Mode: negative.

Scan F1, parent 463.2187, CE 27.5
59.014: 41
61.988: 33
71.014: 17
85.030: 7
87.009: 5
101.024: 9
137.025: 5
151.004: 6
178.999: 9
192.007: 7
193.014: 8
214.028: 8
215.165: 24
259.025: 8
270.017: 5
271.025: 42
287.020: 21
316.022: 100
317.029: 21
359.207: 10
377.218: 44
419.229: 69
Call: Ion formula probably C21H35O11-.

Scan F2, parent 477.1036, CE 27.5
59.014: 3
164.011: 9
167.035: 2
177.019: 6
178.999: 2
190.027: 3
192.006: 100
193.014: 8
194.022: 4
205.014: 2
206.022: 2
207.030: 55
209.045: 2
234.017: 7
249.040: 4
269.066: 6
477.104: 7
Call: Tentatively COc1cc(C(=O)OCC2OC3c4c(cc(O)c(OC)c4O)C(=O)OC3C(O)C2O)ccc1O or a related isomer (C22H22O12, [M-H]-). Likely class: Benzene and substituted derivatives. Estimated probability 0.52.
Structure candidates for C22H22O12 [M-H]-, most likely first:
  COc1cc(C(=O)OCC2OC3c4c(cc(O)c(OC)c4O)C(=O)OC3C(O)C2O)ccc1O (0.20)
  COc1ccc(C(=O)OCC2OC3c4c(cc(O)c(OC)c4O)C(=O)OC3C(O)C2O)cc1O (in silico) (0.03)
  something else (0.77)

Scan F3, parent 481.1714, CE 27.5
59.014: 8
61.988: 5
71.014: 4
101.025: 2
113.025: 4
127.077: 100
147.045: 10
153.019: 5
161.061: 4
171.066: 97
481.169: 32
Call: Tentatively CC(C)CC(CC(=O)O)(OC1OC(COC(=O)C=Cc2ccccc2)C(O)C(O)C1O)C(=O)O or a related isomer (C23H30O11, [M-H]-). Likely class: Fatty Acyls. Estimated probability 0.52.
Structure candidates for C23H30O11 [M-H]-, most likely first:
  CC(C)CC(CC(=O)O)(OC1OC(COC(=O)C=Cc2ccccc2)C(O)C(O)C1O)C(=O)O (0.41)
  CC(C)CC(CC(=O)O)(OC1OC(CO)C(OC(=O)C=Cc2ccccc2)C(O)C1O)C(=O)O (0.17)
  CC(C)CC(CC(=O)O)(OC1OC(CO)C(O)C(OC(=O)C=Cc2ccccc2)C1O)C(=O)O (0.14)
  something else (0.28)

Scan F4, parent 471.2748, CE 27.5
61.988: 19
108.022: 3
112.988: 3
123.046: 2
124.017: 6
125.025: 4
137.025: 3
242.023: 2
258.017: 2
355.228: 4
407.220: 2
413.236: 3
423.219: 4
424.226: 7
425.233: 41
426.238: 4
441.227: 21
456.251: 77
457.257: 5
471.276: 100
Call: Ion formula probably C28H39O6-. Estimated probability 0.84.

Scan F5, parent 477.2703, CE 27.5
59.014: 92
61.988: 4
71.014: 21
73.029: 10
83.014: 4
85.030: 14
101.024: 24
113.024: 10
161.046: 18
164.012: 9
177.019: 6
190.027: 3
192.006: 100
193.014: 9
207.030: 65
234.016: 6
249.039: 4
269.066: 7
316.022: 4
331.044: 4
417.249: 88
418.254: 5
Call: Ion formula probably C23H41O10-. Estimated probability 0.84.

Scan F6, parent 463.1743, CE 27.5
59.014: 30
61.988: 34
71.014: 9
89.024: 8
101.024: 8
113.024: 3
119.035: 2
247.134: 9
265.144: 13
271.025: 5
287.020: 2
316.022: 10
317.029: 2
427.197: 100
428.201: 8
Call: Ion formula probably C21H32ClO9-. Estimated probability 0.60.

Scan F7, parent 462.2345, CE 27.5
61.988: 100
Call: Ion formula probably C21H36NO10-. Estimated probability 0.64.

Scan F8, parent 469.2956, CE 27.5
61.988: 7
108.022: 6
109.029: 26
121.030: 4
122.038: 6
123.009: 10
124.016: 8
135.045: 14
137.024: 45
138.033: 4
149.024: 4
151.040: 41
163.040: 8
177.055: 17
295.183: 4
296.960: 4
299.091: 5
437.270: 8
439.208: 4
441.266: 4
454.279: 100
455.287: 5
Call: Ion C29H41O5-, likely [M-H]- of C29H42O5; structure open. Estimated probability 0.99.

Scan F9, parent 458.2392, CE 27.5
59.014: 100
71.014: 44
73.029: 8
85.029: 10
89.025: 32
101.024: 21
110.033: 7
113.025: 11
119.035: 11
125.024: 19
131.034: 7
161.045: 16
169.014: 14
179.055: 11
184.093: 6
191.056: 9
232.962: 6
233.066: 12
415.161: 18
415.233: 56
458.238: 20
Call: Ion formula probably C22H36NO9-. Estimated probability 0.75.

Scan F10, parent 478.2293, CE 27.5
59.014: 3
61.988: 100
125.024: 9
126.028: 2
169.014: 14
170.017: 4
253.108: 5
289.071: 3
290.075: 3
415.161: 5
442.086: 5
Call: Ion formula probably C21H36NO11-. Estimated probability 0.51.

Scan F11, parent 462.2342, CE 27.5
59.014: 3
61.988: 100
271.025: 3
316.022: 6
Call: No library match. Ranked ion formulas (unconfirmed): C21H36NO10- (65% of fragment height).

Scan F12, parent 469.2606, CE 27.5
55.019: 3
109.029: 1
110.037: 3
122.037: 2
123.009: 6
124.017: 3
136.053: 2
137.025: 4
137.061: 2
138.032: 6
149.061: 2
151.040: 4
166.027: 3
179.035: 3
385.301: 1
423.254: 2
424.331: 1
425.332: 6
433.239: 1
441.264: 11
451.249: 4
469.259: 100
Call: Ion formula probably C28H37O6-. Estimated probability 0.87.

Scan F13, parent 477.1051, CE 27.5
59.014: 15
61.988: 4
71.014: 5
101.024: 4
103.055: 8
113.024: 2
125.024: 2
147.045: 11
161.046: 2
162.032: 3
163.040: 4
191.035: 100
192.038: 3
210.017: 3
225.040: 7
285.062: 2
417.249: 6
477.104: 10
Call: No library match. Ranked ion formulas (unconfirmed): C22H21O12- (87% of fragment height); C23H17N4O8- (95% of fragment height). Top candidate: [M-H]- of C22H22O12. Small ions: 103.055 C8H7-, 59.014 C2H3O2-.

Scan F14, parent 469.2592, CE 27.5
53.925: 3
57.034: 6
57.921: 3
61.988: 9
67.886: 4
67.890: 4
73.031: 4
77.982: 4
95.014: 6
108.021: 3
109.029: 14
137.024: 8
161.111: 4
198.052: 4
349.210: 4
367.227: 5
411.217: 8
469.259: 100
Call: Ion formula probably C28H37O6-.

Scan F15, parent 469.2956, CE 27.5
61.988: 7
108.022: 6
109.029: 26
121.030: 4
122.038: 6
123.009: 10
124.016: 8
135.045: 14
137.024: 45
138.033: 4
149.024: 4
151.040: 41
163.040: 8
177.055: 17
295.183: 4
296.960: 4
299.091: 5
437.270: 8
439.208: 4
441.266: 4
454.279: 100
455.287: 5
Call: Ion C29H41O5-, likely [M-H]- of C29H42O5; structure open. Estimated probability 0.99.

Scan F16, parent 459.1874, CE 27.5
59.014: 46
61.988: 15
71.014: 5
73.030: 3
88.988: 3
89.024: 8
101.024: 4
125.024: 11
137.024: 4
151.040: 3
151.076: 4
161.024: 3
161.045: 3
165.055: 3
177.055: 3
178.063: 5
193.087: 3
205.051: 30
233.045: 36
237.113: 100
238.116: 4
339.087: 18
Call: Ion formula probably C21H31O11-. Estimated probability 0.82.

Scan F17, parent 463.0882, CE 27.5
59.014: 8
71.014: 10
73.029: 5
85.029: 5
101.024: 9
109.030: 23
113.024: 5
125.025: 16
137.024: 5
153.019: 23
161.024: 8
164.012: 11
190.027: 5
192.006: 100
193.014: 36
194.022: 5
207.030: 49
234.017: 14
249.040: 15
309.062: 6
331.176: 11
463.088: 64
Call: [M-H]- of C21H20O12; best candidate, uncertain: COc1c(O)cc2c(c1O)C1OC(COC(=O)c3ccc(O)c(O)c3)C(O)C(O)C1OC2=O. Likely class: Benzene and substituted derivatives. Estimated probability 0.51.
Structure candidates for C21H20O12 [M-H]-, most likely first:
  COc1c(O)cc2c(c1O)C1OC(COC(=O)c3ccc(O)c(O)c3)C(O)C(O)C1OC2=O (0.51)
  something else (0.49)

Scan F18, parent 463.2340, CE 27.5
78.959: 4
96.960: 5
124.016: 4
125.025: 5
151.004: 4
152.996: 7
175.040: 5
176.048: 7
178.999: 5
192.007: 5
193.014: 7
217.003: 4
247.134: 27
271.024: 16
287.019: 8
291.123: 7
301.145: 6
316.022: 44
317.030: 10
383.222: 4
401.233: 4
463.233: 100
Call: Ion C25H35O8-, likely [M-H]- of C25H36O8; structure open.

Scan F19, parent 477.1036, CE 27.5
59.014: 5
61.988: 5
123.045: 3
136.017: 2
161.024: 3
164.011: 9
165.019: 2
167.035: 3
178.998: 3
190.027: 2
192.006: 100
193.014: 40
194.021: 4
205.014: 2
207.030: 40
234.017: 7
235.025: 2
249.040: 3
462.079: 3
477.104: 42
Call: Tentatively COc1cc(C(=O)OCC2OC3c4c(cc(O)c(OC)c4O)C(=O)OC3C(O)C2O)ccc1O or a related isomer (C22H22O12, [M-H]-). Estimated probability 0.52.
Structure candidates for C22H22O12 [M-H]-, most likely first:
  COc1cc(C(=O)OCC2OC3c4c(cc(O)c(OC)c4O)C(=O)OC3C(O)C2O)ccc1O (0.20)
  COc1ccc(C(=O)OCC2OC3c4c(cc(O)c(OC)c4O)C(=O)OC3C(O)C2O)cc1O (in silico) (0.03)
  something else (0.77)

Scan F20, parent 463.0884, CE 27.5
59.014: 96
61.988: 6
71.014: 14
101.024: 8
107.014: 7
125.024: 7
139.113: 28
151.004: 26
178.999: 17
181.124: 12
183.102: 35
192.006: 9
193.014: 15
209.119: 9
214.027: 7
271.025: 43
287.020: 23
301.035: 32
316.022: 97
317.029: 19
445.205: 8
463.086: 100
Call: Likely Myricitrin, CC1OC(Oc2c(-c3cc(O)c(O)c(O)c3)oc3cc(O)cc(O)c3c2=O)C(O)C(O)C1O or a close isomer (C21H20O12, [M-H]-). Estimated probability 0.77.
Structure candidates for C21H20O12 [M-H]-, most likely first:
  Myricitrin, CC1OC(Oc2c(-c3cc(O)c(O)c(O)c3)oc3cc(O)cc(O)c3c2=O)C(O)C(O)C1O (0.77)
  CC1OC(O)C(O)C(O)C1Oc1c(-c2cc(O)c(O)c(O)c2)oc2cc(O)cc(O)c2c1=O (0.07)
  something else (0.16)

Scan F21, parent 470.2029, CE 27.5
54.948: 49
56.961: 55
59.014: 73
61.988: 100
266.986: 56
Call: Ion formula probably C22H32NO10-. Estimated probability 0.87.

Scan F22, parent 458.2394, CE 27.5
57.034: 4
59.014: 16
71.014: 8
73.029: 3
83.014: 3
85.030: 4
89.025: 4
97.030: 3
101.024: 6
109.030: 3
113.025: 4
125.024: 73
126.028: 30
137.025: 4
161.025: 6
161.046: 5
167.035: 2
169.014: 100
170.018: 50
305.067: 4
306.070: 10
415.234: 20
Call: Ion formula probably C22H36NO9-. Estimated probability 0.63.
Structure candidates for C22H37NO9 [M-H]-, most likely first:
  CCCCCCCCOC1OC(COC(C)=O)C(OC(C)=O)C(OC(C)=O)C1NC(C)=O (0.20)
  something else (0.80)

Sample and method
Study organism: Ardisia japonica
Acquired on: Q Exactive
Project: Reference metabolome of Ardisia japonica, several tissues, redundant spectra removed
